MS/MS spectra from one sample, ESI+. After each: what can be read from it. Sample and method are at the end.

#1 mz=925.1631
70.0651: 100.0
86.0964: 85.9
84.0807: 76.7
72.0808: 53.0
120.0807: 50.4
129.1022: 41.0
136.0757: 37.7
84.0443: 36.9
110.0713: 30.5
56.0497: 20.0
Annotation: Fragments with one fitting formula: 136.0757 C8H10NO+, 129.1022 C6H13N2O+, 120.0807 C8H10N+, 110.0713 C5H8N3+, 86.0964 C5H12N+, 84.0807 C5H10N+, 84.0443 C4H6NO+, 72.0808 C4H10N+, 70.0651 C4H8N+, 56.0497 C3H6N+. Often a marker: 136.0757 (tyrosine immonium), 120.0807 (phenylalanine immonium), 110.0713 (histidine immonium); isomers are possible. Formula: undetermined. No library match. Retention 5.0 min.

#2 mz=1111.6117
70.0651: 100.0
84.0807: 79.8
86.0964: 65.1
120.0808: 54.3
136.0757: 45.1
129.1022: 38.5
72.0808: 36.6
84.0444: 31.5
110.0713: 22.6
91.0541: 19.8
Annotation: Fragments with one fitting formula: 136.0757 C8H10NO+, 129.1022 C6H13N2O+, 120.0808 C8H10N+, 110.0713 C5H8N3+, 91.0541 C7H7+, 86.0964 C5H12N+, 84.0807 C5H10N+, 84.0444 C4H6NO+, 72.0808 C4H10N+, 70.0651 C4H8N+. Often a marker: 136.0757 (tyrosine immonium), 120.0808 (phenylalanine immonium), 110.0713 (histidine immonium); isomers are possible. Formula: undetermined. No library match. Retention 5.0 min.

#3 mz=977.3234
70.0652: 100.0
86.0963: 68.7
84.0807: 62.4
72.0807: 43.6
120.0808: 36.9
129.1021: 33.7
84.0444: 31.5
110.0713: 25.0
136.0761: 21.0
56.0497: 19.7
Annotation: Fragments with one fitting formula: 136.0761 C8H10NO+, 129.1021 C6H13N2O+, 120.0808 C8H10N+, 110.0713 C5H8N3+, 86.0963 C5H12N+, 84.0807 C5H10N+, 84.0444 C4H6NO+, 72.0807 C4H10N+, 70.0652 C4H8N+, 56.0497 C3H6N+. Often a marker: 136.0761 (tyrosine immonium), 120.0808 (phenylalanine immonium), 110.0713 (histidine immonium); isomers are possible. Formula: undetermined. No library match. Retention 5.0 min.

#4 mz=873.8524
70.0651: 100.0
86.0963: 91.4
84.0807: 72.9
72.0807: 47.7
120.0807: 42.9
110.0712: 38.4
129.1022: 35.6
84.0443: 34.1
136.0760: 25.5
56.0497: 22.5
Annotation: Fragments with one fitting formula: 136.0760 C8H10NO+, 129.1022 C6H13N2O+, 120.0807 C8H10N+, 110.0712 C5H8N3+, 86.0963 C5H12N+, 84.0807 C5H10N+, 84.0443 C4H6NO+, 72.0807 C4H10N+, 70.0651 C4H8N+, 56.0497 C3H6N+. Often a marker: 136.0760 (tyrosine immonium), 120.0807 (phenylalanine immonium), 110.0712 (histidine immonium); isomers are possible. Formula: undetermined. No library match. Retention 5.0 min.

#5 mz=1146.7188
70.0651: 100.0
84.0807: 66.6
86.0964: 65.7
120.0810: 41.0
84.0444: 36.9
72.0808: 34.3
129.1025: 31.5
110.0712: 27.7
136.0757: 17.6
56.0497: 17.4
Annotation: Fragments with one fitting formula: 136.0757 C8H10NO+, 129.1025 C6H13N2O+, 120.0810 C8H10N+, 110.0712 C5H8N3+, 86.0964 C5H12N+, 84.0807 C5H10N+, 84.0444 C4H6NO+, 72.0808 C4H10N+, 70.0651 C4H8N+, 56.0497 C3H6N+. Often a marker: 136.0757 (tyrosine immonium), 120.0810 (phenylalanine immonium), 110.0712 (histidine immonium); isomers are possible. Formula: undetermined. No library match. Retention 5.0 min.

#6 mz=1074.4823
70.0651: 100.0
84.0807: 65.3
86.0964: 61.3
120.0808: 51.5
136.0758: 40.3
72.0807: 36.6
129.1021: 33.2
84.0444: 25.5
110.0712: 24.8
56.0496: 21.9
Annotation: Fragments with one fitting formula: 136.0758 C8H10NO+, 129.1021 C6H13N2O+, 120.0808 C8H10N+, 110.0712 C5H8N3+, 86.0964 C5H12N+, 84.0807 C5H10N+, 84.0444 C4H6NO+, 72.0807 C4H10N+, 70.0651 C4H8N+, 56.0496 C3H6N+. Often a marker: 136.0758 (tyrosine immonium), 120.0808 (phenylalanine immonium), 110.0712 (histidine immonium); isomers are possible. Formula: undetermined. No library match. Retention 5.0 min.

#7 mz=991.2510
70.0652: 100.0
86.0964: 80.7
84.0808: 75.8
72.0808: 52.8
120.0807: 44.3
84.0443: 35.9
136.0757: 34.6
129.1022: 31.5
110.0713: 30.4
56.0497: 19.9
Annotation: Fragments with one fitting formula: 136.0757 C8H10NO+, 129.1022 C6H13N2O+, 120.0807 C8H10N+, 110.0713 C5H8N3+, 86.0964 C5H12N+, 84.0808 C5H10N+, 84.0443 C4H6NO+, 72.0808 C4H10N+, 70.0652 C4H8N+, 56.0497 C3H6N+. Often a marker: 136.0757 (tyrosine immonium), 120.0807 (phenylalanine immonium), 110.0713 (histidine immonium); isomers are possible. Formula: undetermined. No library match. Retention 5.1 min.

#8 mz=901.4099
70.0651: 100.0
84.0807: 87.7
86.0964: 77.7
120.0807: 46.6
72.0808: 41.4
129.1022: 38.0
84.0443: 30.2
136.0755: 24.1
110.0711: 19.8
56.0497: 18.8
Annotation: Fragments with one fitting formula: 136.0755 C8H10NO+, 129.1022 C6H13N2O+, 120.0807 C8H10N+, 110.0711 C5H8N3+, 86.0964 C5H12N+, 84.0807 C5H10N+, 84.0443 C4H6NO+, 72.0808 C4H10N+, 70.0651 C4H8N+, 56.0497 C3H6N+. Often a marker: 136.0755 (tyrosine immonium), 120.0807 (phenylalanine immonium), 110.0711 (histidine immonium); isomers are possible. Formula: undetermined. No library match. Retention 5.1 min.

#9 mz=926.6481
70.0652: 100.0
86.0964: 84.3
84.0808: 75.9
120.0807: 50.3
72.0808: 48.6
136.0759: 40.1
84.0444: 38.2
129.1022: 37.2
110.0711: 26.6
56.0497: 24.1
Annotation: Fragments with one fitting formula: 136.0759 C8H10NO+, 129.1022 C6H13N2O+, 120.0807 C8H10N+, 110.0711 C5H8N3+, 86.0964 C5H12N+, 84.0808 C5H10N+, 84.0444 C4H6NO+, 72.0808 C4H10N+, 70.0652 C4H8N+, 56.0497 C3H6N+. Often a marker: 136.0759 (tyrosine immonium), 120.0807 (phenylalanine immonium), 110.0711 (histidine immonium); isomers are possible. Formula: undetermined. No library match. Retention 5.1 min.

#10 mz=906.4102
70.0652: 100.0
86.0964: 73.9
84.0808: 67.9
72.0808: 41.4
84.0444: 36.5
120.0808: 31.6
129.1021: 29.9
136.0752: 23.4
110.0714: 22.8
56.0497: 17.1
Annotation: Fragments with one fitting formula: 129.1021 C6H13N2O+, 120.0808 C8H10N+, 110.0714 C5H8N3+, 86.0964 C5H12N+, 84.0808 C5H10N+, 84.0444 C4H6NO+, 72.0808 C4H10N+, 70.0652 C4H8N+, 56.0497 C3H6N+. Often a marker: 120.0808 (phenylalanine immonium), 110.0714 (histidine immonium), 86.0964 (leucine or isoleucine immonium); isomers are possible. Formula: undetermined. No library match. Retention 5.1 min.

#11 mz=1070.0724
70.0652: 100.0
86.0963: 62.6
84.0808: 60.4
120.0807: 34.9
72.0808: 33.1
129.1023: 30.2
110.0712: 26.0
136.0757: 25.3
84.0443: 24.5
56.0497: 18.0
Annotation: Fragments with one fitting formula: 136.0757 C8H10NO+, 129.1023 C6H13N2O+, 120.0807 C8H10N+, 110.0712 C5H8N3+, 86.0963 C5H12N+, 84.0808 C5H10N+, 84.0443 C4H6NO+, 72.0808 C4H10N+, 70.0652 C4H8N+, 56.0497 C3H6N+. Often a marker: 136.0757 (tyrosine immonium), 120.0807 (phenylalanine immonium), 110.0712 (histidine immonium); isomers are possible. Formula: undetermined. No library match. Retention 5.1 min.

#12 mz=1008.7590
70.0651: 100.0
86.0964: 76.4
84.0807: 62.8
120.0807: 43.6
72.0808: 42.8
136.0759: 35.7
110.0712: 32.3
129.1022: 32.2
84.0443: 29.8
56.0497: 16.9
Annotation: Fragments with one fitting formula: 136.0759 C8H10NO+, 129.1022 C6H13N2O+, 120.0807 C8H10N+, 110.0712 C5H8N3+, 86.0964 C5H12N+, 84.0807 C5H10N+, 84.0443 C4H6NO+, 72.0808 C4H10N+, 70.0651 C4H8N+, 56.0497 C3H6N+. Often a marker: 136.0759 (tyrosine immonium), 120.0807 (phenylalanine immonium), 110.0712 (histidine immonium); isomers are possible. Formula: undetermined. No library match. Retention 5.1 min.

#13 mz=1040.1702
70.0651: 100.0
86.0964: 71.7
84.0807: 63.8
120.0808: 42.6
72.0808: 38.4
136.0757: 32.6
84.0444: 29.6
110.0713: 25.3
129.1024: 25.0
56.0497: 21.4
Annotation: Fragments with one fitting formula: 136.0757 C8H10NO+, 129.1024 C6H13N2O+, 120.0808 C8H10N+, 110.0713 C5H8N3+, 86.0964 C5H12N+, 84.0807 C5H10N+, 84.0444 C4H6NO+, 72.0808 C4H10N+, 70.0651 C4H8N+, 56.0497 C3H6N+. Often a marker: 136.0757 (tyrosine immonium), 120.0808 (phenylalanine immonium), 110.0713 (histidine immonium); isomers are possible. Formula: undetermined. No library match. Retention 5.1 min.

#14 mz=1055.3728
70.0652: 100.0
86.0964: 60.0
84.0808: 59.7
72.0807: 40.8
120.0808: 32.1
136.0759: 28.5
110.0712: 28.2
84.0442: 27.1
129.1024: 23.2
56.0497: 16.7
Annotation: Fragments with one fitting formula: 136.0759 C8H10NO+, 129.1024 C6H13N2O+, 120.0808 C8H10N+, 110.0712 C5H8N3+, 86.0964 C5H12N+, 84.0808 C5H10N+, 84.0442 C4H6NO+, 72.0807 C4H10N+, 70.0652 C4H8N+, 56.0497 C3H6N+. Often a marker: 136.0759 (tyrosine immonium), 120.0808 (phenylalanine immonium), 110.0712 (histidine immonium); isomers are possible. Formula: undetermined. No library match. Retention 5.1 min.

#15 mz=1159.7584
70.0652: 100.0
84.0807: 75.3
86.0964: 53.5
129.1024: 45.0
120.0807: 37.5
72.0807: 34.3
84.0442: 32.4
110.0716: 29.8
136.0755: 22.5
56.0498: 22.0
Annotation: Fragments with one fitting formula: 136.0755 C8H10NO+, 129.1024 C6H13N2O+, 120.0807 C8H10N+, 86.0964 C5H12N+, 84.0807 C5H10N+, 84.0442 C4H6NO+, 72.0807 C4H10N+, 70.0652 C4H8N+, 56.0498 C3H6N+. Often a marker: 136.0755 (tyrosine immonium), 120.0807 (phenylalanine immonium), 86.0964 (leucine or isoleucine immonium); isomers are possible. Formula: undetermined. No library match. Retention 5.1 min.

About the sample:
Species: Mus musculus
Mass spectrometer: Q Exactive
This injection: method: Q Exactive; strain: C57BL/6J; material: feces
Study: Hyperglycemic Gut Antibiotic Resilience
